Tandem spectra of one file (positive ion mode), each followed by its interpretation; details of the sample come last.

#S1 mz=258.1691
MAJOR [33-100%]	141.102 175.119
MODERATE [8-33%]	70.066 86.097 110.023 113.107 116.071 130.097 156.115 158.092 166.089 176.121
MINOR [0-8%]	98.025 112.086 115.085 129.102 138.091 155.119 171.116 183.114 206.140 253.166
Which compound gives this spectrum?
Best ion formula, uncertain: C13H24NO4+. The call may need more than this one scan. Retention 1.9 min.

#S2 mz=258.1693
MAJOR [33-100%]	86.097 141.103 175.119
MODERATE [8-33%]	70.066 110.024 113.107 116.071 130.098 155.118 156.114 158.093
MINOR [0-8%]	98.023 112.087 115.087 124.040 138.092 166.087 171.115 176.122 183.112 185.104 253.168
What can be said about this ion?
Best ion formula, uncertain: C13H24NO4+. The call may need more than this one scan. Retention 2.0 min.

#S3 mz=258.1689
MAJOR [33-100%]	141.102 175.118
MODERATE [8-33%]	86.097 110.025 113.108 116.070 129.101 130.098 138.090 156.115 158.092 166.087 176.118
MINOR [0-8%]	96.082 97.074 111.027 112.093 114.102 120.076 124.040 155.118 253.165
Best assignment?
Best ion formula, uncertain: C13H24NO4+. The call may need more than this one scan. Some main peaks are unassigned, so the spectrum may be mixed. Retention 1.9 min.

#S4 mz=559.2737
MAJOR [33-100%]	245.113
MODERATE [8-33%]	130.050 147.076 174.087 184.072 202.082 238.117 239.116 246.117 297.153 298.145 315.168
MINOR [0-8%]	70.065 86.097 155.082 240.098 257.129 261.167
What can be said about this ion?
Fragments with one fitting formula: 174.087 C6H12N3O3+, 147.076 C5H11N2O3+, 130.050 C5H8NO3+, 86.097 C5H12N+, 70.065 C4H8N+. No formula scored well. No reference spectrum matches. Retention 2.0 min.

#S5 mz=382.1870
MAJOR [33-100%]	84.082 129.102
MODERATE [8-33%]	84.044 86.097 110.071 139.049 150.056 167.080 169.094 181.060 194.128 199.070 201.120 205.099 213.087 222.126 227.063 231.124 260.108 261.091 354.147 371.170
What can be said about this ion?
Fragments with one fitting formula: 129.102 C6H13N2O+, 110.071 C5H8N3+, 86.097 C5H12N+, 84.082 C5H10N+, 84.044 C4H6NO+. No formula scored well. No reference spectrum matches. Retention 1.8 min.

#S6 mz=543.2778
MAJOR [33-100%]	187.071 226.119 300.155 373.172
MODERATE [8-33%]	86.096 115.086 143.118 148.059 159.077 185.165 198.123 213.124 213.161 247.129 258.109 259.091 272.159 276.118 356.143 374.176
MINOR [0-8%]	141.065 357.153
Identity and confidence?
C23H39N6O9+; most likely C23H38N6O9 as [M+H]+. No structure assigned. (p = 0.89). Retention 2.3 min.
Fragment ions: 86.096: C5H12N+; 115.086: C5H11N2O+; 143.118: C7H15N2O+; 159.077: C6H11N2O3+; 185.165: C10H21N2O+; 187.071: C7H11N2O4+; 198.123: C9H16N3O2+; 213.124: C10H17N2O3+; 213.161: C11H21N2O2+; 226.119: C10H16N3O3+; 258.109: C10H16N3O5+; 300.155: C13H22N3O5+; 373.172: C15H25N4O7+

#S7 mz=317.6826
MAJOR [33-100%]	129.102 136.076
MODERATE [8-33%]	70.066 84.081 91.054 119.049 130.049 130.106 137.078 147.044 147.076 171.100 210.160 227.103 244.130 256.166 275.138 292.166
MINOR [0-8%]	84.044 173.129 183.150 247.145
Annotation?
Fragments with one fitting formula: 91.054 C7H7+, 84.081 C5H10N+. No formula scored well. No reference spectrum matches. Retention 2.0 min.

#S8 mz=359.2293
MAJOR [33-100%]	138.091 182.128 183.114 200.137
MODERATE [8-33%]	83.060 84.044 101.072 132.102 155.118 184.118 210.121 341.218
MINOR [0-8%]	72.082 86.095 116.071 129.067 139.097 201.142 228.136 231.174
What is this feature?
[M+H]+ of C16H30N4O5; a weak lead is Gln-Val-Leu, CC(C)CC(NC(=O)C(NC(=O)C(N)CCC(N)=O)C(C)C)C(=O)O or something close to it. (p = 0.52). Retention 2.3 min.
Ranked candidates for C16H30N4O5 [M+H]+: Gln-Val-Leu, CC(C)CC(NC(=O)C(NC(=O)C(N)CCC(N)=O)C(C)C)C(=O)O: 37%; Gln-Val-Ile, CCC(C)C(NC(=O)C(NC(=O)C(N)CCC(N)=O)C(C)C)C(=O)O: 11%; other: 52%
Fragment ions: 83.060: C4H7N2+; 84.044: C4H6NO+; 101.072: C4H9N2O+; 116.071: C5H10NO2+; 132.102: C6H14NO2+; 138.091: C8H12NO+; 155.118: C8H15N2O+; 182.128: C9H16N3O+; 183.114: C9H15N2O2+; 341.218: C16H29N4O4+ loss of H2O

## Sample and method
Source given for the study: food metagenome
Instrument: maXis
Extract: ethanol
Method: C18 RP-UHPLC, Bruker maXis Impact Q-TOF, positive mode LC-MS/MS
Material: food and beverage
Data set: Global Foodomics dataset 3500
